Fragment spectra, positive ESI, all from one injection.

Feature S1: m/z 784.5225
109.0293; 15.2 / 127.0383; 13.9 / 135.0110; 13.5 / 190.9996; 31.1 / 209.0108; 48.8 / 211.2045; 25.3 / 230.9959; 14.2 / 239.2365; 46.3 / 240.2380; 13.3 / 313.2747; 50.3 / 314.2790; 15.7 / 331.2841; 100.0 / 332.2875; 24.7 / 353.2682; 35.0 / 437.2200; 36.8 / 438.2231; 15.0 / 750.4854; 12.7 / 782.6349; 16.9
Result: Tentatively the lipid SQDG 30:0 (C39H74O12S, [M+NH4]+). RT 10.6 min.
Assigned peaks: 109.0293: C6H5O2+; 127.0383: C6H7O3+; 135.0110: C4H7O3S+; 190.9996: C6H7O5S+; 209.0108: C6H9O6S+; 211.2045: C14H27O+; 230.9959: C8H7O6S+; 239.2365: C16H31O+; 313.2747: C19H37O3+; 331.2841: C19H39O4+; 353.2682: C21H37O4+; 437.2200: C20H37O8S+; 750.4854: C38H72NO11S+

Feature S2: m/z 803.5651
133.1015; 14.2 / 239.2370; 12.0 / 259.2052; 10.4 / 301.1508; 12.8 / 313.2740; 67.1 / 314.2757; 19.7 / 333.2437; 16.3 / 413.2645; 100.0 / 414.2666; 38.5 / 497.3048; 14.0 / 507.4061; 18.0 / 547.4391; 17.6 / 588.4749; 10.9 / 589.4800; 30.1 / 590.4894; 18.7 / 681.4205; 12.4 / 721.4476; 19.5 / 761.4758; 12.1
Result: By mass alone: 133.1015 C10H13+. No confident formula. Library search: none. RT 9.9 min.

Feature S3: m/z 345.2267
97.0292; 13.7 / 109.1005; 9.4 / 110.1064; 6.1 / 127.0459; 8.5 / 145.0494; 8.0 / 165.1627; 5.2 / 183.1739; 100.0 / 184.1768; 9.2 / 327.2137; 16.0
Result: Best ion formula, uncertain: C18H33O6+. RT 10.0 min.
Assigned peaks: 97.0292: C5H5O2+; 109.1005: C8H13+; 145.0494: C6H9O4+; 165.1627: C12H21+; 183.1739: C12H23O+

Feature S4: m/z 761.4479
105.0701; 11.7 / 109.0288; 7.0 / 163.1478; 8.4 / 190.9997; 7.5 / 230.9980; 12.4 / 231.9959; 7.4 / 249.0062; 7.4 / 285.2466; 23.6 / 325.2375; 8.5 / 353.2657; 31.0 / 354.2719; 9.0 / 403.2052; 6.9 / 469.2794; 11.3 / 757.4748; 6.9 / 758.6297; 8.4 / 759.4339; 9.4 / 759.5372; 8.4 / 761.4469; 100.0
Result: Likely the lipid SQDG 28:0 (C37H70O12S, [M+Na]+). Another ion of the same compound would help confirm this. RT 9.7 min.
Assigned peaks: 105.0701: C8H9+; 109.0288: C6H5O2+; 163.1478: C12H19+; 190.9997: C6H7O5S+; 230.9980: C4H7O11+; 249.0062: C8H9O7S+; 325.2375: C19H33O4+; 353.2657: C19H38NaO4+; 469.2794: C23H42NaO8+; 761.4469: C37H70NaO12S+ precursor

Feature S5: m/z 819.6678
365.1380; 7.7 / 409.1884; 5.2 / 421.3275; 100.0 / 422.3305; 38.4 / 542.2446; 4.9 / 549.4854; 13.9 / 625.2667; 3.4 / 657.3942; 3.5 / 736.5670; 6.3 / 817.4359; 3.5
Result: Best ion formula, uncertain: C48H92NaO8+. RT 10.6 min.
Assigned peaks: 421.3275: C24H46NaO4+

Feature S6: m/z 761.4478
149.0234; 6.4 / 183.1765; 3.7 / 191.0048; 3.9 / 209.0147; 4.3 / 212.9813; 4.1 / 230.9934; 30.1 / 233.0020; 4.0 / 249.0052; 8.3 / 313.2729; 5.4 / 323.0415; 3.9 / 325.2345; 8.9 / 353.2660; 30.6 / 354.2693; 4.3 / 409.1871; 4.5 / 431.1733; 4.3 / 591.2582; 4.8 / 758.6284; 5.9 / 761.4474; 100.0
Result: Tentatively the lipid SQDG 28:0 (C37H70O12S, [M+Na]+). RT 10.3 min.
Assigned peaks: 149.0234: C8H5O3+; 212.9813: C6H6NaO5S+; 313.2729: C19H37O3+; 325.2345: C17H34NaO4+; 431.1733: C18H32NaO8S+; 761.4474: C37H70NaO12S+ precursor

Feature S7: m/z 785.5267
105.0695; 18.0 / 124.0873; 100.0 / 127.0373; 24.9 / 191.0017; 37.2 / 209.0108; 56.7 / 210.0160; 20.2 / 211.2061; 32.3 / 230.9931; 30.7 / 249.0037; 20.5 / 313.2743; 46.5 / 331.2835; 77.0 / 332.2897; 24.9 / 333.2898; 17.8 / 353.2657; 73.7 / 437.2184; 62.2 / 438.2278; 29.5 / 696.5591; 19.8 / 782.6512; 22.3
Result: By mass alone: 105.0695 C8H9+. No confident formula. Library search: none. RT 11.2 min.

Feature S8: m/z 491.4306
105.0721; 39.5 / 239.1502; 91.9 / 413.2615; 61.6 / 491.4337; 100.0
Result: Best ion formula, uncertain: C28H59O6+. RT 10.2 min.

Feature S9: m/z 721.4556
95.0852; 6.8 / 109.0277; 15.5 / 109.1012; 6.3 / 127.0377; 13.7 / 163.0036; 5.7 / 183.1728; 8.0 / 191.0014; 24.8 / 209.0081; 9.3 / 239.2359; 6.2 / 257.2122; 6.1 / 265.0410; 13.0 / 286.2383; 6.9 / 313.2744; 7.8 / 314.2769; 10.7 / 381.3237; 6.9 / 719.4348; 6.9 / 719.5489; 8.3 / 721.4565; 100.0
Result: Best ion formula, uncertain: C37H69O11S+. Another ion of the same compound would help confirm this. RT 10.3 min.

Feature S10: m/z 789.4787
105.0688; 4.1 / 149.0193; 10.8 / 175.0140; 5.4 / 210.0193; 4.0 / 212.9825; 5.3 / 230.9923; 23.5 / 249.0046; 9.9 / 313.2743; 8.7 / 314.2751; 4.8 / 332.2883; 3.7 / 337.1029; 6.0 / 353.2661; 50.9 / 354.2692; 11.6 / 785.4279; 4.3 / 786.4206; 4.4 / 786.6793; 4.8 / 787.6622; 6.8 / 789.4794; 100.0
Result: Tentatively the lipid SQDG 30:0 (C39H74O12S, [M+Na]+). Another ion of the same compound would help confirm this. RT 10.6 min.
Assigned peaks: 105.0688: C8H9+; 212.9825: C6H6NaO5S+; 313.2743: C19H37O3+; 789.4794: C39H74NaO12S+ precursor

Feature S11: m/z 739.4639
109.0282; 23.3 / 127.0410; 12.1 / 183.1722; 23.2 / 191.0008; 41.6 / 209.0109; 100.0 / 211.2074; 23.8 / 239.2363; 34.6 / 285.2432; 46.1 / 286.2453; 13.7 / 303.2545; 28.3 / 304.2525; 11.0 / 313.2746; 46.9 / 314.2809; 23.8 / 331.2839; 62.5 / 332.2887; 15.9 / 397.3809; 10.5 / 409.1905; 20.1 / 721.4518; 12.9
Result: Likely the lipid SQDG 28:0 (C37H70O12S, [M+H]+). RT 9.7 min.
Assigned peaks: 109.0282: C6H5O2+; 191.0008: C6H7O5S+; 209.0109: C6H9O6S+; 239.2363: C16H31O+; 285.2432: C17H33O3+; 303.2545: C17H35O4+; 313.2746: C19H37O3+; 331.2839: C19H39O4+; 397.3809: C29H49+; 409.1905: C18H33O8S+; 721.4518: C37H69O11S+

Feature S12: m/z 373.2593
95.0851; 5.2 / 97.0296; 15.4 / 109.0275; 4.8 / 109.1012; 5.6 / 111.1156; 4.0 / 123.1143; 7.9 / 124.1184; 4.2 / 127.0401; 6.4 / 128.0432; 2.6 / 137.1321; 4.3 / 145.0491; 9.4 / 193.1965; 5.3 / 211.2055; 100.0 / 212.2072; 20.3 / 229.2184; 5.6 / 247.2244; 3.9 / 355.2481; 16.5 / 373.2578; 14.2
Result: Mass differences fit H2O to 355.2481, C6H10O5 to 211.2055. By mass alone: 109.1012 C8H13+, 95.0851 C7H11+. No confident formula. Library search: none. RT 10.8 min.

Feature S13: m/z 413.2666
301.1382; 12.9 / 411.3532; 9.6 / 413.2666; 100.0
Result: Ion formula C24H38NaO4+; adduct and structure open. A better scan would help confirm this. RT 9.7 min.

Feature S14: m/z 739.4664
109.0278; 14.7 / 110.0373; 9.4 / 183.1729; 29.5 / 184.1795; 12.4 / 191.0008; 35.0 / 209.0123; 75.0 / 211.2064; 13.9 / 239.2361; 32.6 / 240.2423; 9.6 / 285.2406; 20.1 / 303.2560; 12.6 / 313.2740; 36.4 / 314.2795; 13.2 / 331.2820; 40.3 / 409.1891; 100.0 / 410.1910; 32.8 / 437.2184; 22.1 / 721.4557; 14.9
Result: Likely the lipid SQDG 28:0 (C37H70O12S, [M+H]+). RT 10.3 min.
Assigned peaks: 109.0278: C6H5O2+; 191.0008: C6H7O5S+; 209.0123: C6H9O6S+; 211.2064: C14H27O+; 239.2361: C16H31O+; 285.2406: C17H33O3+; 313.2740: C19H37O3+; 331.2820: C19H39O4+; 409.1891: C18H33O8S+; 437.2184: C20H37O8S+; 721.4557: C37H69O11S+

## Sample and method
Source: Cyanobacteria
Mass spectrometer: maXis
Title: Cyanobacteria Plate 32 33 34
